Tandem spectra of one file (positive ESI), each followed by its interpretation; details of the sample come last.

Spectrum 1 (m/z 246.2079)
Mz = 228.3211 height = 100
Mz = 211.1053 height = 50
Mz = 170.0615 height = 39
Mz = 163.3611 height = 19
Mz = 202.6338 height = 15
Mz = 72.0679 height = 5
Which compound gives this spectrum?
Best ion formula, uncertain: C13H28NO3+. Much of the strong signal is not assigned to this ion. Eluted at 9 s.

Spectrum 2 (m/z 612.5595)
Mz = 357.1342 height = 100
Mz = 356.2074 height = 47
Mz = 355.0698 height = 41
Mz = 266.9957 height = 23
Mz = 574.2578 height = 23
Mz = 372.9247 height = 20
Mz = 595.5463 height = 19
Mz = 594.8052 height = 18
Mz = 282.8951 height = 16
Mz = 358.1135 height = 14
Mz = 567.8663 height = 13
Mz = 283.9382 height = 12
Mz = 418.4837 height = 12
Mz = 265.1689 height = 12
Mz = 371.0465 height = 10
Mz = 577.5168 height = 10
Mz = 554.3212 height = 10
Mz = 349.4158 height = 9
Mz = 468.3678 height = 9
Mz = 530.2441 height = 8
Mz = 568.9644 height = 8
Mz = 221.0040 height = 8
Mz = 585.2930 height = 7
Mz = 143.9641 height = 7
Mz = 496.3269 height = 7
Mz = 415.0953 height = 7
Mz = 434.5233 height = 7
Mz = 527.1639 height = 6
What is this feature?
Best ion formula, uncertain: C37H74NO5+. Much of the strong signal is not assigned to this ion. Eluted at 11 s.

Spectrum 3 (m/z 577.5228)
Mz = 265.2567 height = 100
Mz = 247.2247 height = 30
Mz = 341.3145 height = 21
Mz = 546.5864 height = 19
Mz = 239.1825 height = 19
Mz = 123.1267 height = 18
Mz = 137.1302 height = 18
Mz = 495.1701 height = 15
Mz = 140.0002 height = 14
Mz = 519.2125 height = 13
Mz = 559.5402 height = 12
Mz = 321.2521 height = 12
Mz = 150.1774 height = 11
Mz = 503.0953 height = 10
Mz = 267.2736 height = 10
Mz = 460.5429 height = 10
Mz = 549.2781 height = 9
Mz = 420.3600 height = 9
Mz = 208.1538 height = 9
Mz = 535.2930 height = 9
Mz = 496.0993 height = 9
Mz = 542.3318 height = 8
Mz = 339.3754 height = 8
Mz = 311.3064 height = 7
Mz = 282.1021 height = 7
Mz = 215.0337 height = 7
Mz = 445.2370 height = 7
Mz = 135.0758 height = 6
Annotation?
Best ion formula, uncertain: C37H69O4+. This scan alone may not settle the call. Much of the strong signal is not assigned to this ion. Eluted at 32 s.

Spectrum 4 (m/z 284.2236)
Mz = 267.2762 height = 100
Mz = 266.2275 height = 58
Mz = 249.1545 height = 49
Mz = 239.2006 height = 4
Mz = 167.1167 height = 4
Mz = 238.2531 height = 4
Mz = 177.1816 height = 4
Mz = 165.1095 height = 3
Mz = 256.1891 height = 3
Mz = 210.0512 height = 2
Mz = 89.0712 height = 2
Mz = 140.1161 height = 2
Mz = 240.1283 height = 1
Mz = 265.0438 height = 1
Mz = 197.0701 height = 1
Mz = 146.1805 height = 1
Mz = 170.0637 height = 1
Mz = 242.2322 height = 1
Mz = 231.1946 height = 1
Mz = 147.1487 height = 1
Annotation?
Best ion formula, uncertain: C16H30NO3+. This scan alone may not settle the call. Much of the strong signal is not assigned to this ion. Eluted at 134 s.

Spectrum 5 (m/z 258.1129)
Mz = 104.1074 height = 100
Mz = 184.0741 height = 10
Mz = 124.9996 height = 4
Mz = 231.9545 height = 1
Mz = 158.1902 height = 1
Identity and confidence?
By mass alone: 104.1074 C5H14NO+. Often a marker: 104.1074 (choline); isomers are possible. Tentative formulas, best first: C15H16NO3+ (58% of fragment height). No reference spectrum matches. Eluted at 140 s.

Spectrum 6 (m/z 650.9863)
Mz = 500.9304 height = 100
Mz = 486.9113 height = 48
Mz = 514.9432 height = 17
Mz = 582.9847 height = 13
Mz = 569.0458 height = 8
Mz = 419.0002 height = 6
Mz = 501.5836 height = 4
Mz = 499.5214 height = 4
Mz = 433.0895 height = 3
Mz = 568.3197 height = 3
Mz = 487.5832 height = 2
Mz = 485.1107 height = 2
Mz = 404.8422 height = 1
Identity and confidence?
Likely inorganic or metal-containing ion. Eluted at 165 s.

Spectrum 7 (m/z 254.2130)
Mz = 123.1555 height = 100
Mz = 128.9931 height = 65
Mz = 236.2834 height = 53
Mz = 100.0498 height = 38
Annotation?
Best ion formula, uncertain: C15H28NO2+. Much of the strong signal is not assigned to this ion. Eluted at 201 s.

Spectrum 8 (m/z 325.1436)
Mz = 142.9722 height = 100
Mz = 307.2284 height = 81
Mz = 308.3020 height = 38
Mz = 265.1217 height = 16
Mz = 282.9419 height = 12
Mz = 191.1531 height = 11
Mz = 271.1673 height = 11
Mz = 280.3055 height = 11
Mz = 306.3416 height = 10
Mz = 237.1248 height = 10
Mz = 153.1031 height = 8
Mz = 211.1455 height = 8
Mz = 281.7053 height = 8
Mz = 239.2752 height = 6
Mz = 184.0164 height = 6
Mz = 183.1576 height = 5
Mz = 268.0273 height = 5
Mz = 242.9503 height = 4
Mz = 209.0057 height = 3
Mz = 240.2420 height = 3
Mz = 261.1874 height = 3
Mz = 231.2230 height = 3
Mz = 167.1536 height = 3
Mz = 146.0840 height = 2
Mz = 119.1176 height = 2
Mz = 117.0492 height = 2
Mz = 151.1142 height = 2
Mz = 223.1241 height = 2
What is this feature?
Precursor loses C2H4O2 to 265.1217. By mass alone: 153.1031 C8H13N2O+. No formula scored well. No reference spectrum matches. Eluted at 242 s.

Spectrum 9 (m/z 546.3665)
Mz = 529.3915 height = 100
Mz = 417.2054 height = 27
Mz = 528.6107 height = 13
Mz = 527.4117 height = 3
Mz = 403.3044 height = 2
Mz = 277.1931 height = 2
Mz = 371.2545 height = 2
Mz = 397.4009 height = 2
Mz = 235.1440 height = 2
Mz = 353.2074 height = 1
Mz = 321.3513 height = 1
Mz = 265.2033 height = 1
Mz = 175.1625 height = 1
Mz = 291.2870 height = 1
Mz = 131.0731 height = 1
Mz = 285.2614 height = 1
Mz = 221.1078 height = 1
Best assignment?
Composition C28H52NO9+; not identified further. This scan alone may not settle the call. Much of the strong signal is not assigned to this ion. Eluted at 245 s.

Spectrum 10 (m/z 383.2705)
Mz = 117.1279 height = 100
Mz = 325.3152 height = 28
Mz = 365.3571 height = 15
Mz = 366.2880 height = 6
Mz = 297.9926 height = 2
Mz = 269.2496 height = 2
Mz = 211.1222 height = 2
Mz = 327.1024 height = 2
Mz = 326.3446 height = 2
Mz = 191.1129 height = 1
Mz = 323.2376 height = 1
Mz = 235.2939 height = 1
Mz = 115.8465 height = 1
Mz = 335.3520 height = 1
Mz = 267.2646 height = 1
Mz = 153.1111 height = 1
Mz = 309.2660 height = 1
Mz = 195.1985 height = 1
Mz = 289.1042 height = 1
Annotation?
By mass alone: 117.1279 C7H17O+. Tentative formulas, best first: C24H35N2O2+ (32% of fragment height). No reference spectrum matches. Eluted at 266 s.

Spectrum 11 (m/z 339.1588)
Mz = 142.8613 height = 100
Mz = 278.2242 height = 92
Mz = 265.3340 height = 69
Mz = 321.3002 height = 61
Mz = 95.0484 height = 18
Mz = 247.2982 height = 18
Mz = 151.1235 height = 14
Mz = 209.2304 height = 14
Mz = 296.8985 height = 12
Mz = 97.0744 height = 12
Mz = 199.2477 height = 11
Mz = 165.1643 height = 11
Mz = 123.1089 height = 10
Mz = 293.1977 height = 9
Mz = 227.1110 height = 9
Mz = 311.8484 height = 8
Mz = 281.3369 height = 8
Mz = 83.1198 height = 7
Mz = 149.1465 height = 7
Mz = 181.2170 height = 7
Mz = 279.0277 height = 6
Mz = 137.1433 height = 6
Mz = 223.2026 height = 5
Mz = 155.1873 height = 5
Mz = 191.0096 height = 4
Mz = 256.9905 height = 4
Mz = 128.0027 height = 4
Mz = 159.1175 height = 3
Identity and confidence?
By mass alone: 165.1643 C12H21+, 151.1235 C9H15N2+. No formula scored well. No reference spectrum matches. Eluted at 302 s.

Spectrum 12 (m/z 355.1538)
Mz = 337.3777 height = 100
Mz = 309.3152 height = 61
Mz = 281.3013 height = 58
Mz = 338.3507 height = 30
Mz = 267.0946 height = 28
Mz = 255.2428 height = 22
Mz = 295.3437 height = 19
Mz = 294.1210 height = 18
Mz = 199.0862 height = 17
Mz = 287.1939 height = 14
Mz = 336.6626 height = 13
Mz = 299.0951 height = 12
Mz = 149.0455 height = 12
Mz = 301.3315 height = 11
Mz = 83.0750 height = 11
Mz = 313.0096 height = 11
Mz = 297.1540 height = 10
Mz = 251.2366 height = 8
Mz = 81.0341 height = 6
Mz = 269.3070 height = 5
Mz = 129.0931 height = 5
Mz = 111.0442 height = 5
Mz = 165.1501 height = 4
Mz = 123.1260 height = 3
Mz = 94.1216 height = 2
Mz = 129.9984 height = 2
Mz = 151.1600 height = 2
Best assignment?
By mass alone: 149.0455 C5H9O5+, 81.0341 C5H5O+. No formula scored well. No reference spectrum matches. Eluted at 304 s.

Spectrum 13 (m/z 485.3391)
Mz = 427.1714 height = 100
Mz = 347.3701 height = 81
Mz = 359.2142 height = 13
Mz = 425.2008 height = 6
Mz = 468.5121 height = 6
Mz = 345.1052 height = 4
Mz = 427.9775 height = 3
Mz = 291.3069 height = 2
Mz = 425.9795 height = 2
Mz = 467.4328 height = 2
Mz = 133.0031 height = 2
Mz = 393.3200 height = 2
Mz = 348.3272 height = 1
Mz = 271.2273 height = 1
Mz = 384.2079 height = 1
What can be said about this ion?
Best ion formula, uncertain: C29H45N2O4+. This scan alone may not settle the call. Much of the strong signal is not assigned to this ion. Eluted at 357 s.

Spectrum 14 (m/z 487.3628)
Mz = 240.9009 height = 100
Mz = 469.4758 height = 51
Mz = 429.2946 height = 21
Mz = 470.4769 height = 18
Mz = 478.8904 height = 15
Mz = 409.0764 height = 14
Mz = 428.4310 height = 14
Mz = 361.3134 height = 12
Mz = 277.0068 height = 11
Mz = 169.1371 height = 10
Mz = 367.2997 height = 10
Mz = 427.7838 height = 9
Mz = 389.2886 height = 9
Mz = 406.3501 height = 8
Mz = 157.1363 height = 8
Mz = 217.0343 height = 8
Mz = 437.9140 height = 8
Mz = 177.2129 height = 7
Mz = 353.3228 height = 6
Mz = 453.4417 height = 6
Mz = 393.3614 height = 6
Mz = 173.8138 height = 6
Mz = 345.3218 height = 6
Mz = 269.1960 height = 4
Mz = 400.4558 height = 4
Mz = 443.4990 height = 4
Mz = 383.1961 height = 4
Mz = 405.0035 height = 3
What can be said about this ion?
Best ion formula, uncertain: C25H52NaO7+. This ion alone may not settle the call. Much of the strong signal is not assigned to this ion. Eluted at 378 s.

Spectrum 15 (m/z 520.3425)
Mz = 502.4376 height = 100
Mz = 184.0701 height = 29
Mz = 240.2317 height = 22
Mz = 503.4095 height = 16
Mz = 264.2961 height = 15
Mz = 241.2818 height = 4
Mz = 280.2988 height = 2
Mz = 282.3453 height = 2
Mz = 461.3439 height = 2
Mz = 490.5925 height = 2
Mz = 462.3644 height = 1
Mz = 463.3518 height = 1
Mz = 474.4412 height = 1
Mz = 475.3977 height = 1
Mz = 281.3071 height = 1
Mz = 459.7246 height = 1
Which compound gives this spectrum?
Best ion formula, uncertain: C26H51NO7P+. Much of the strong signal is not assigned to this ion. Eluted at 425 s.

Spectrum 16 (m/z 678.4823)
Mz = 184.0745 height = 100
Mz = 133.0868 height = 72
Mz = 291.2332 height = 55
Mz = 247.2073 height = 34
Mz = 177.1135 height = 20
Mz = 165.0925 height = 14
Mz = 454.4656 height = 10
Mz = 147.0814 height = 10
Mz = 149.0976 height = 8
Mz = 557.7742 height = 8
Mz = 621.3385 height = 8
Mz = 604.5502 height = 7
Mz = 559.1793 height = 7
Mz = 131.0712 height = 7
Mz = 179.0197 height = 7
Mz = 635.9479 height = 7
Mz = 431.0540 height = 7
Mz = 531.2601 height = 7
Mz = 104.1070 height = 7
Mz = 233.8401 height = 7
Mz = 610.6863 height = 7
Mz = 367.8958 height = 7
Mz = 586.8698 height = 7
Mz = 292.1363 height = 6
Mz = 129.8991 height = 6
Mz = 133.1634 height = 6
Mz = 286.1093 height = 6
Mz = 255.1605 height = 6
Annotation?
By mass alone: 165.0925 C10H13O2+, 133.0868 C6H13O3+, 131.0712 C6H11O3+. Often a marker: 133.0868 (polyethylene glycol unit); isomers are possible. No formula scored well. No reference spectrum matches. Eluted at 817 s.

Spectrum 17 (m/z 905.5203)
Mz = 645.5508 height = 100 assignment = C41H73O5+
Mz = 282.9509 height = 24 assignment = C6H4O11P+
Mz = 623.5469 height = 11
Mz = 663.6189 height = 3
Mz = 625.4658 height = 1
Mz = 441.2518 height = 1
Mz = 265.0845 height = 1
What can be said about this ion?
Probably PI 38:6, C47H79O13P, as [M+Na]+. This scan alone may not settle the call. Eluted at 845 s.

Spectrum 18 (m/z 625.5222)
Mz = 339.2913 height = 100 assignment = C21H39O3+
Mz = 95.0861 height = 58 assignment = C7H11+
Mz = 625.5227 height = 58 assignment = C41H69O4+ precursor
Mz = 109.1018 height = 37 assignment = C8H13+
Mz = 119.0862 height = 35 assignment = C9H11+
Mz = 121.1019 height = 34 assignment = C9H13+
Mz = 91.0547 height = 31 assignment = C7H7+
Mz = 93.0704 height = 28 assignment = C7H9+
Mz = 203.1806 height = 26 assignment = C15H23+
Mz = 133.1020 height = 25 assignment = C10H13+
Mz = 105.0705 height = 25 assignment = C8H9+
Mz = 97.1017 height = 24 assignment = C7H13+
Mz = 135.1177 height = 22 assignment = C10H15+
Mz = 265.2544 height = 18 assignment = C18H33O+
Mz = 107.0861 height = 17 assignment = C8H11+
Mz = 131.0863 height = 14 assignment = C10H11+
Mz = 147.1178 height = 13 assignment = C11H15+
Mz = 123.1176 height = 13 assignment = C9H15+
Mz = 149.1334 height = 13 assignment = C11H17+
Mz = 117.0706 height = 12 assignment = C9H9+
Mz = 247.2437 height = 10 assignment = C18H31+
Mz = 111.1175 height = 10 assignment = C8H15+
Mz = 393.3025 height = 10 assignment = C24H41O4+
Mz = 145.1019 height = 9 assignment = C11H13+
Mz = 163.1491 height = 8 assignment = C12H19+
Mz = 161.1336 height = 8 assignment = C12H17+
Mz = 97.0654 height = 7 assignment = C6H9O+
Mz = 171.1180 height = 7 assignment = C13H15+
Best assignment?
Best ion formula, uncertain: C41H69O4+. Eluted at 920 s.

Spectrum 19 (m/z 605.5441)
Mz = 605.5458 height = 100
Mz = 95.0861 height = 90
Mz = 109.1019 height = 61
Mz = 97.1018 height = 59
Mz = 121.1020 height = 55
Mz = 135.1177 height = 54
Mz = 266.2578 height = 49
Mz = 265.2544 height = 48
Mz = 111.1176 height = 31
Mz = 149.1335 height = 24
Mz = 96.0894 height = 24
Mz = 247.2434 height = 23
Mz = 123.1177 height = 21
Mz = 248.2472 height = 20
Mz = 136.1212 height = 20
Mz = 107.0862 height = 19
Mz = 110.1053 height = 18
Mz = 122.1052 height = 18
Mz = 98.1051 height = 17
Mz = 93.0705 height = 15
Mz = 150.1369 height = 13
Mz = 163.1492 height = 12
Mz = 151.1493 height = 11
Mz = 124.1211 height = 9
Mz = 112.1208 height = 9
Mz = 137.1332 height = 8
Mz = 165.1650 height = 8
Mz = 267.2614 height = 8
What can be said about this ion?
By mass alone: 165.1650 C12H21+, 163.1492 C12H19+, 151.1493 C11H19+, 149.1335 C11H17+, 137.1332 C10H17+, 135.1177 C10H15+, 123.1177 C9H15+, 121.1020 C9H13+, 111.1176 C8H15+, 109.1019 C8H13+, 107.0862 C8H11+, 97.1018 C7H13+, 95.0861 C7H11+, 93.0705 C7H9+. No formula scored well. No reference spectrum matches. Eluted at 1028 s.

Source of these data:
Sample origin: Homo sapiens
Acquired on: LTQ Orbitrap Velos
Sample metadata: treatment: viral protein NSP6 plasmid; time: 48 h; material: cells; strain: HEK293T
Project: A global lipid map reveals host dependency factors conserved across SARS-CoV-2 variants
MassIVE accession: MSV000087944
